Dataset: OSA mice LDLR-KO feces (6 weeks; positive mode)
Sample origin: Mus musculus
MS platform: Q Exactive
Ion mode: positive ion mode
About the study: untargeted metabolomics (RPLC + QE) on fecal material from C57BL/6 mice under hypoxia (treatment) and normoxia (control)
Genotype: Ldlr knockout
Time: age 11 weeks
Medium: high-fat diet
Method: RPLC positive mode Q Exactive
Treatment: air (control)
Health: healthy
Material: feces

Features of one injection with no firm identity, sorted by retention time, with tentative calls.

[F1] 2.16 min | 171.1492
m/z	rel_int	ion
72.0447	52	C3H6NO+ loss of C6H13N
72.0811	48	C4H10N+ loss of C5H9NO
83.0857	20	C6H11+ loss of C3H8N2O
86.0965	34	C5H12N+ loss of C4H7NO
89.0710	85	C3H9N2O+ loss of C6H10
122.0195	27
130.9669	17
148.9772	49
150.0144	50
171.1493	100	C9H19N2O+ precursor
-> Tentatively 3-Cyclohexyl-1,1-dimethylurea, CN(C)C(=O)NC1CCCCC1 or a related isomer (C9H18N2O, [M+H]+).
Candidates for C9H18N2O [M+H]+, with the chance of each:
- 0.29 3-Cyclohexyl-1,1-dimethylurea, CN(C)C(=O)NC1CCCCC1
- 0.71 something else

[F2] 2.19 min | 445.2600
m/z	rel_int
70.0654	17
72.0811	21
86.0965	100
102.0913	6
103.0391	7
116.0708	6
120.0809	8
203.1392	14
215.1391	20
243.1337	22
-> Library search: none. No confident formula. By mass alone: 120.0809 C8H10N+, 116.0708 C5H10NO2+, 103.0391 C4H7O3+, 86.0965 C5H12N+, 72.0811 C4H10N+, 70.0654 C4H8N+.

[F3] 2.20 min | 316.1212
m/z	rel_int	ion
86.0965	14	C5H12N+
148.0759	6	C9H10NO+
157.1336	14
176.1071	9	C11H14NO+
185.1287	4
192.1385	9	C12H18NO+
216.1384	9	C14H18NO+ loss of H4O4S
234.1488	100	C14H20NO2+ loss of H2O3S
235.1521	20
316.1210	4	C14H22NO5S+ precursor
-> Ion formula probably C14H22NO5S+.

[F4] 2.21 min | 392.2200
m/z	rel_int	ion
70.0655	100	C4H8N+
72.0811	93	C4H10N+
86.0965	64	C5H12N+
102.0550	17	C4H8NO2+
120.0809	26	C8H10N+
136.0760	55	C8H10NO+
149.0235	65	C8H5O3+
201.1237	56	C9H17N2O3+
229.1189	39	C10H17N2O4+
229.1544	68	C11H21N2O3+
-> Tentatively Tyr-Pro-Ile, CCC(C)C(NC(=O)C1CCCN1C(=O)C(N)Cc1ccc(O)cc1)C(=O)O or a related isomer (C20H29N3O5, [M+H]+).

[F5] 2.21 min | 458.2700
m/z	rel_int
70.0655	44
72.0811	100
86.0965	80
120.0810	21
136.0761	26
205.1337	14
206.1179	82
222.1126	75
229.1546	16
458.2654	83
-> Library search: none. No confident formula. By mass alone: 120.0810 C8H10N+, 86.0965 C5H12N+, 72.0811 C4H10N+, 70.0655 C4H8N+.

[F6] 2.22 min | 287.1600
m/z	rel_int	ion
61.0401	8
70.0654	8	C4H8N+
85.0397	100	C3H5N2O+
86.0965	10	C5H12N+
107.0855	7	C8H11+
251.1386	16	C13H19N2O3+ loss of 2 H2O
251.1792	12
269.1492	12	C13H21N2O4+ loss of H2O
269.1894	23
287.1595	60	C13H23N2O5+ precursor
-> Ion formula probably C13H23N2O5+.
Candidates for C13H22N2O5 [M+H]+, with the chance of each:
- 0.12 O=C(O)CCCCCCCC(C(=O)O)C1CNC(=O)N1 (in silico)
- 0.88 something else

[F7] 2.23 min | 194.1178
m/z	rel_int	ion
58.0656	13	C3H8N+
93.0701	6	C7H9+
110.0715	9
131.0858	10	C10H11+ loss of CH5NO2
135.0443	48	C8H7O2+ loss of C3H9N
136.0478	7
149.0961	12	C10H13O+ loss of CH3NO
156.0791	6
177.0911	12	C11H13O2+ loss of NH3
194.1178	100	C11H16NO2+ precursor
-> Likely formula C11H15NO2 ([M+H]+, ion C11H16NO2+).
Candidates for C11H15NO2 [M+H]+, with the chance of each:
- 0.06 1,3-Benzodioxolylbutanamine, CCC(N)Cc1ccc2c(c1)OCO2
- 0.05 3-(cyclohexylmethylidene)pyrrolidine-2,5-dione, O=C1CC(=CC2CCCCC2)C(=O)N1
- 0.03 4-cyclohex-3-en-1-ylpiperidine-2,6-dione, O=C1CC(C2CC=CCC2)CC(=O)N1
- 0.86 something else

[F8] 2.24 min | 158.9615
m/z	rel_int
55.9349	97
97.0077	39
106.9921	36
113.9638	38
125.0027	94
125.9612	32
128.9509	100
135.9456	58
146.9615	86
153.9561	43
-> Likely inorganic or metal-containing ion.

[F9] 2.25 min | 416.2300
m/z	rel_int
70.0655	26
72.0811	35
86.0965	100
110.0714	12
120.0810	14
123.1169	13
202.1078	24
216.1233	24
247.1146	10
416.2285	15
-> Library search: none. No confident formula. By mass alone: 123.1169 C9H15+, 120.0810 C8H10N+, 86.0965 C5H12N+, 72.0811 C4H10N+, 70.0655 C4H8N+.

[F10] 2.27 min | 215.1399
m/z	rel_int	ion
56.0500	12	C3H6N+
67.0546	9	C5H7+
70.0655	42	C4H8N+
86.0966	11	C5H12N+
109.1014	20	C8H13+
137.0964	17	C9H13O+ loss of CH6N2O2
154.1228	100	C9H16NO+ loss of CH3NO2
155.1265	12
172.1333	41	C9H18NO2+ loss of HNCO
215.1408	14	C10H19N2O3+ precursor
-> Likely Dethiobiotin, CC1NC(=O)NC1CCCCCC(=O)O (C10H18N2O3, [M+H]+). A better scan would help confirm this.
Candidates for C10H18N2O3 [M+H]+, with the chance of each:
- 0.72 Dethiobiotin, CC1NC(=O)NC1CCCCCC(=O)O
- 0.28 something else

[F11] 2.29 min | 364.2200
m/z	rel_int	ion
70.0654	34	C4H8N+
72.0811	64	C4H10N+
86.0965	60	C5H12N+
116.0708	13	C5H10NO2+
120.0810	100	C8H10N+
121.0844	12
219.1496	45	C13H19N2O+
221.1294	12	C12H17N2O2+
247.1439	17	C14H19N2O2+
265.1554	14	C14H21N2O3+ loss of C5H9NO
-> Tentatively Val-Phe-Val, CC(C)C(N)C(=O)NC(Cc1ccccc1)C(=O)NC(C(=O)O)C(C)C or a related isomer (C19H29N3O4, [M+H]+).
Candidates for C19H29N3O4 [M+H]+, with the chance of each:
- 0.06 Phe-Val-Val, CC(C)C(NC(=O)C(NC(=O)C(N)Cc1ccccc1)C(C)C)C(=O)O
- 0.04 Val-Phe-Val, CC(C)C(N)C(=O)NC(Cc1ccccc1)C(=O)NC(C(=O)O)C(C)C
- 0.90 something else

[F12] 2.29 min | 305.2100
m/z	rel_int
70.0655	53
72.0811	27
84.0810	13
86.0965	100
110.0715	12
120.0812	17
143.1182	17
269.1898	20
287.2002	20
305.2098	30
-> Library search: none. No confident formula. Neutral losses: H2O to 287.2002, 2 H2O to 269.1898. By mass alone: 86.0965 C5H12N+, 84.0810 C5H10N+, 72.0811 C4H10N+, 70.0655 C4H8N+.

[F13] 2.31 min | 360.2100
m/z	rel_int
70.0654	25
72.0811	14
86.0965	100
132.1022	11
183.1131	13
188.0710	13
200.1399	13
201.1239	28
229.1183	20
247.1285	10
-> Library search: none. No confident formula. By mass alone: 86.0965 C5H12N+, 72.0811 C4H10N+, 70.0654 C4H8N+.

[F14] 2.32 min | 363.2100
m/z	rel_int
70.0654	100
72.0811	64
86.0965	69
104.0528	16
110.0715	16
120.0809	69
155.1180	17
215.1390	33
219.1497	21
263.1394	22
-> Ion formula probably C19H28N3O4+. What was isolated is the M+1 isotope of that ion.

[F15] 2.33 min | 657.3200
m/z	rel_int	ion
70.0654	100	C4H8N+
72.0811	33	C4H10N+
84.0452	19	C4H6NO+
86.0965	75	C5H12N+
87.0562	15	C3H7N2O+
101.0711	30	C4H9N2O+
110.0722	13	C5H8N3+
120.0824	20
556.2840	20
657.3205	81	C30H46N6NaO9+ precursor
-> Likely formula C30H46N6O9 ([M+Na]+, ion C30H46N6NaO9+). Another ion of the same compound would help confirm this.
